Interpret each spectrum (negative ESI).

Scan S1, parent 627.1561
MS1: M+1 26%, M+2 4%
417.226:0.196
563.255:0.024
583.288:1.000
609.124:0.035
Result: Best ion formula, uncertain: C27H31O17-. This ion alone may not settle the call. Much of the strong signal is not assigned to this ion. tR 49.5 min. CE 35.

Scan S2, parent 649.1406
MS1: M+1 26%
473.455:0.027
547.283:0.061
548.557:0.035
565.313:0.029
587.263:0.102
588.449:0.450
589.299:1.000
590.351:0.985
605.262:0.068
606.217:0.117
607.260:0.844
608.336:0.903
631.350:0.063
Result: Best ion formula, uncertain: C29H29O17-. This scan alone may not settle the call. Much of the strong signal is not assigned to this ion. tR 49.5 min. CE 35.

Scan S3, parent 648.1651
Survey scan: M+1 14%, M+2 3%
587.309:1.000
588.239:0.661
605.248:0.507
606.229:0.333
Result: Best ion formula, uncertain: C30H31O16-. What was isolated is the M+1 isotope of that ion. tR 49.3 min. CE 35.

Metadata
Listed for the study as a whole: Petroselinum crispum, blank sample
Acquired on: LTQ-FT (Thermo Fisher Scientific)
Sample: organism: Petroselinum crispum; tissue: root; treatment: cultivation shelf grown; cultivar: Paramount
Project: LC-MS analysis of parsley
